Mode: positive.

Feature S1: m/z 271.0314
80.0477,0.027 / 82.0634,0.035 / 84.0795,0.070 / 92.0483,0.212 / 93.0511,0.037 / 108.0440,0.254 <C6H6NO+> / 110.0571,0.027 / 115.0385,0.033 / 118.0294,0.033 / 119.0727,0.049 / 123.1201,0.049 / 133.0637,0.026 / 140.1372,0.041 / 143.0022,0.034 / 144.1027,0.033 / 154.9818,0.023 / 155.9762,0.026 / 156.0101,1.000 / 157.0087,0.139 / 158.0042,0.029 / 164.1484,0.046 / 165.0633,0.035 / 169.0424,0.019 / 171.0334,0.031 / 177.0427,0.022 / 177.9697,0.020 / 193.0685,0.028 / 219.0745,0.026 / 230.1611,0.025 / 235.0383,0.037 / 253.1272,0.024 / 260.9563,0.038 / 265.0421,0.027 / 267.1142,0.021 / 269.1813,0.023 / 271.0308,0.373 <C9H11N4O2S2+ (precursor)>
Which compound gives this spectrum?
[M+H]+ of C9H10N4O2S2, probably sulfamethizole, Cc1nnc(NS(=O)(=O)c2ccc(N)cc2)s1. Class: Benzene and substituted derivatives. RT 2.5 min.
Structure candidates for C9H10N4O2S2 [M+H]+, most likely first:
  sulfamethizole, Cc1nnc(NS(=O)(=O)c2ccc(N)cc2)s1, p=0.89
  other, p=0.11

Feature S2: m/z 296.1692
86.0941,0.093 / 89.0576,0.186 / 103.0388,0.133 <C4H7O3+> / 117.0665,0.106 / 122.0589,0.083 / 131.0658,0.110 / 138.1175,0.080 / 146.9940,0.123 / 150.1382,0.060 / 158.9308,0.093 / 162.1262,0.130 / 173.0677,0.076 / 177.1084,0.080 / 179.1131,0.083 / 180.1020,1.000 <C10H14NO2+> / 181.1051,0.093 / 195.0649,0.076 / 197.0154,0.086 / 200.9964,0.076 / 204.0998,0.103 / 207.0136,0.073 / 207.0491,0.090 / 211.1008,0.090 / 218.1492,0.060 / 219.8668,0.093 / 231.0994,0.096 / 233.0794,0.083 / 255.0573,0.066 / 256.0261,0.100 / 266.9968,0.080 / 269.2849,0.113 / 279.1426,0.143 <C12H23O7+ (NH3 lost)> / 292.0695,0.096 / 293.0835,0.066 / 293.6942,0.076 / 296.1710,0.083 <C12H26NO7+ (precursor)>
Which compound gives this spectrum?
Ion formula probably C12H26NO7+. This scan alone may not settle the call. RT 2.5 min.

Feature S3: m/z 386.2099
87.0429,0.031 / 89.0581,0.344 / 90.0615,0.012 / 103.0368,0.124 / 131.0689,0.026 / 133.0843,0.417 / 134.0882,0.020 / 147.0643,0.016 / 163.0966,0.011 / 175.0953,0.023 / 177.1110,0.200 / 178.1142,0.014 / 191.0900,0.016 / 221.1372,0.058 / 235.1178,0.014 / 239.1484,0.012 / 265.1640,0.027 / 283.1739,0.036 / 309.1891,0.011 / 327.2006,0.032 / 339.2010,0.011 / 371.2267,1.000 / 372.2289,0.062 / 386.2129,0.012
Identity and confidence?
Likely magnesium adduct ion: MgC13H34N2O9+. RT 2.5 min.

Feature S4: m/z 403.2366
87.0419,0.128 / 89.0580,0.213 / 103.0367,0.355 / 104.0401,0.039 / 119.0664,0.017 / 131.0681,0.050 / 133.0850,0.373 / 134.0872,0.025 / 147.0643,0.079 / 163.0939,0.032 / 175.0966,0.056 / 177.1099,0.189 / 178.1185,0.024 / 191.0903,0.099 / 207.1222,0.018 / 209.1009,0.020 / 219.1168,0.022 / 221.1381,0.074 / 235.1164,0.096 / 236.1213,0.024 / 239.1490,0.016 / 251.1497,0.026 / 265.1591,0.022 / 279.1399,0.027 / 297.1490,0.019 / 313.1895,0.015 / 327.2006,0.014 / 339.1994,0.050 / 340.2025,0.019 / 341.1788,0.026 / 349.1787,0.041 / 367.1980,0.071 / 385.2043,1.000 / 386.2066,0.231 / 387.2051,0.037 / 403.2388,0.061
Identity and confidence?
Likely magnesium adduct ion: MgC14H36N4O6Na+. RT 2.5 min.

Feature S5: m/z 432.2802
87.0418,0.014 / 89.0579,0.304 / 90.0609,0.014 / 133.0837,0.322 / 134.0874,0.030 / 175.0947,0.010 / 177.1105,0.153 / 178.1136,0.018 / 221.1367,0.059 <C10H21O5+> / 239.1440,0.012 / 265.1641,0.018 / 283.1731,0.014 / 327.1955,0.022 / 371.2264,0.023 / 415.2527,1.000 <C18H39O10+ (NH3 lost)> / 416.2559,0.180 / 417.2572,0.028 / 432.2789,0.373 <C18H42NO10+ (precursor)>
Annotation?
Tentatively Nonaethylene glycol, OCCOCCOCCOCCOCCOCCOCCOCCOCCO (C18H38O10, [M+NH4]+). Another ion of the same compound would help confirm this. RT 2.6 min.

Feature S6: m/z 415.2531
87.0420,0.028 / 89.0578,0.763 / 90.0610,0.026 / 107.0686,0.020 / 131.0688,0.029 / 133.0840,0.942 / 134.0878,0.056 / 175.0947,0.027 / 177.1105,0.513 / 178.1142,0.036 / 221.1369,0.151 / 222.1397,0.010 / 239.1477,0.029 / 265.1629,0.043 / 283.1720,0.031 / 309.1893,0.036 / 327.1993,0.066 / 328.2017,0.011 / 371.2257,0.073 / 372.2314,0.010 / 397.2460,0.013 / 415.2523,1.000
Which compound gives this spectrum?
Ion formula C18H39O10+; adduct and structure open. This scan alone may not settle the call. Much of the strong signal is not assigned to this ion. RT 2.6 min.

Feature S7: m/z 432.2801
87.0421,0.016 / 89.0579,0.331 / 90.0615,0.013 / 133.0841,0.355 / 134.0873,0.017 / 177.1108,0.168 <C8H17O4+> / 178.1133,0.013 / 221.1371,0.055 <C10H21O5+> / 227.1029,0.028 / 239.1461,0.012 / 265.1634,0.021 / 283.1749,0.014 / 309.1892,0.016 / 327.1993,0.029 / 371.2265,0.037 / 415.2532,1.000 <C18H39O10+ (NH3 lost)> / 416.2570,0.179 / 417.2586,0.030 / 432.2796,0.358 <C18H42NO10+ (precursor)>
Identity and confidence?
Tentatively Nonaethylene glycol, OCCOCCOCCOCCOCCOCCOCCOCCOCCO (C18H38O10, [M+NH4]+). Another ion of the same compound would help confirm this. RT 2.6 min.

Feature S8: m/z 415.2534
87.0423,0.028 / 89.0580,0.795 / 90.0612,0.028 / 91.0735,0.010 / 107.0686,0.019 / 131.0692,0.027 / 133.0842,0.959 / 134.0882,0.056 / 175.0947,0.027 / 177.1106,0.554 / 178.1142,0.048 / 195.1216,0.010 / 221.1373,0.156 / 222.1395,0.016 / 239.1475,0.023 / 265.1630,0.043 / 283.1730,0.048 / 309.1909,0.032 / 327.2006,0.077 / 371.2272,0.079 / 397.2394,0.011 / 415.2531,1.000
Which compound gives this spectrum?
Ion formula C18H39O10+; adduct and structure open. This scan alone may not settle the call. Much of the strong signal is not assigned to this ion. RT 2.6 min.

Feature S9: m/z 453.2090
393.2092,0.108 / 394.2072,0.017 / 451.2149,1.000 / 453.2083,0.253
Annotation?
Ion formula probably C18H38KO10+. Another ion of the same compound would help confirm this. Much of the strong signal is not assigned to this ion. RT 2.6 min.

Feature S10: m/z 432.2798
87.0418,0.011 / 89.0578,0.201 / 133.0842,0.277 / 134.0878,0.019 / 177.1108,0.162 <C8H17O4+> / 178.1133,0.013 / 221.1370,0.058 <C10H21O5+> / 227.1033,0.011 / 265.1645,0.027 / 283.1745,0.012 / 309.1890,0.016 / 327.2000,0.027 / 371.2266,0.034 / 415.2532,1.000 <C18H39O10+ (NH3 lost)> / 416.2569,0.181 / 417.2594,0.033 / 432.2798,0.367 <C18H42NO10+ (precursor)>
Identity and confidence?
Tentatively Nonaethylene glycol, OCCOCCOCCOCCOCCOCCOCCOCCOCCO (C18H38O10, [M+NH4]+). Another ion of the same compound would help confirm this. RT 2.6 min.

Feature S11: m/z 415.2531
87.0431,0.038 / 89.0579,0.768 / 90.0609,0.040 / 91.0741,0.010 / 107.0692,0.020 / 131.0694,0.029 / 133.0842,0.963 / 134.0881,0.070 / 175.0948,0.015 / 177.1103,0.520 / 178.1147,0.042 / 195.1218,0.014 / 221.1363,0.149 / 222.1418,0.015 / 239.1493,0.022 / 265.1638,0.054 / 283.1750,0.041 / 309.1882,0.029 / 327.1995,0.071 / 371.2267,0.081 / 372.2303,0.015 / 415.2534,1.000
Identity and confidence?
Ion formula C18H39O10+; adduct and structure open. This scan alone may not settle the call. Much of the strong signal is not assigned to this ion. RT 2.6 min.

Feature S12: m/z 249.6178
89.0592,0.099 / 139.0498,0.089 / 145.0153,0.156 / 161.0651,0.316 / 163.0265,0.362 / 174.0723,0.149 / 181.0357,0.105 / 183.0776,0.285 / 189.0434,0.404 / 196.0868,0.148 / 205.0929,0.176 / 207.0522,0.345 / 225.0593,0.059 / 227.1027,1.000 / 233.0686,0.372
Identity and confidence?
No annotation. RT 2.7 min.

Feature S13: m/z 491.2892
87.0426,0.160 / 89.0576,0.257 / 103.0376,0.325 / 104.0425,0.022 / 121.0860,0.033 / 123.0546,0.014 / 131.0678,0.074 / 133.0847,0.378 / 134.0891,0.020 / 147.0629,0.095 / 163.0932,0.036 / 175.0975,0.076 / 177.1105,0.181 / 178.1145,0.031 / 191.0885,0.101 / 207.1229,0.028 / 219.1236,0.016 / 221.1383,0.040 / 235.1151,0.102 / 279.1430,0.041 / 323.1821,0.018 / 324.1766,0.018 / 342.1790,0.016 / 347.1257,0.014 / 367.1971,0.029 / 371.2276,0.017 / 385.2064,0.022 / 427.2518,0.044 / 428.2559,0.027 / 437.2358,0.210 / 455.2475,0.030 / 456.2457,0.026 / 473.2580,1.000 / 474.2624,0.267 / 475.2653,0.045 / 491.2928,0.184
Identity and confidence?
Ion formula probably C28H44O5P+. The call may need more than this one scan. RT 2.7 min.

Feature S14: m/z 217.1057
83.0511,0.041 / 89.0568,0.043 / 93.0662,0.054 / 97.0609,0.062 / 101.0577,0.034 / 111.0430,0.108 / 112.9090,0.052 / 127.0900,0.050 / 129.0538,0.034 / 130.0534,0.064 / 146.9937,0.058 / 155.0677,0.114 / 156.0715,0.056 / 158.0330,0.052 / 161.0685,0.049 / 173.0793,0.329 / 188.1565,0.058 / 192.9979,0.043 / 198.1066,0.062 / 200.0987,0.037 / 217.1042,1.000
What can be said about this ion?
[M+Na]+ of C9H14N4O, probably Azimexon, CC(C)(N1CC1C#N)N1CC1C(N)=O. RT 2.7 min.

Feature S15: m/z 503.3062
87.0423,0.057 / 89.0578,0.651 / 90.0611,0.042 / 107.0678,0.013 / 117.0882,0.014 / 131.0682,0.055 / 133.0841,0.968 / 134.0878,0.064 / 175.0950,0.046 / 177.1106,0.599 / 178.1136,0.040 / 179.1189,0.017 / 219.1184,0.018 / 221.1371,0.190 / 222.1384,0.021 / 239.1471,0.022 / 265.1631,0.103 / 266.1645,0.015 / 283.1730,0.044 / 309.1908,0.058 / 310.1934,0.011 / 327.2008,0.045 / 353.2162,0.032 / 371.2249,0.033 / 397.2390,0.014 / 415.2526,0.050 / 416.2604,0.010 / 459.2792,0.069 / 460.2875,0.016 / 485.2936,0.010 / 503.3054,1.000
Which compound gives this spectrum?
Ion formula C22H47O12+; adduct and structure open. This scan alone may not settle the call. RT 2.8 min.

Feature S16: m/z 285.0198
80.0508,0.015 / 92.0484,0.166 <C6H6N+ from *c1ccc(N)cc1> / 108.0423,0.216 <C4H4N4+•> / 109.0427,0.015 / 110.0579,0.015 / 121.0546,0.014 / 131.0131,0.013 / 131.0822,0.014 / 132.0164,0.021 / 149.0193,0.011 / 156.0101,1.000 / 157.0120,0.158 / 191.9663,0.017 / 192.0642,0.014 / 207.0281,0.012 / 212.0180,0.016 / 221.0355,0.014 / 227.0943,0.011 / 232.9068,0.014 / 238.1049,0.018 / 239.0660,0.015 / 241.0732,0.012 / 242.9557,0.012 / 251.0858,0.022 / 263.0900,0.015 / 265.2531,0.011 / 267.0806,0.013 / 267.1161,0.013 / 285.0215,0.527 <C10H10ClN4O2S+ (precursor)>
What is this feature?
[M+H]+ of C10H9ClN4O2S, probably Sulfachloropyridazine, Nc1ccc(S(=O)(=O)Nc2ccc(Cl)nn2)cc1. Class: Benzene and substituted derivatives. RT 2.8 min.
Structure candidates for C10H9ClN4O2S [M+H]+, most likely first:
  Sulfachloropyridazine, Nc1ccc(S(=O)(=O)Nc2ccc(Cl)nn2)cc1, p=0.89
  Sulfaclozine, Nc1ccc(S(=O)(=O)Nc2cncc(Cl)n2)cc1, p=0.04
  other, p=0.07

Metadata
Source: Homo sapiens
Acquired on: maXis impact HD
Study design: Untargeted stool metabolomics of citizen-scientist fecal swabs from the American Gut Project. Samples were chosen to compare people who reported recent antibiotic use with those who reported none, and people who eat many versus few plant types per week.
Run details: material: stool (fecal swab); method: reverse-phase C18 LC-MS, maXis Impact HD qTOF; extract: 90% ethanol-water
Data set: American Gut Phase 1 - Metabolomics
Keywords: human, stool, fecal, metabolome
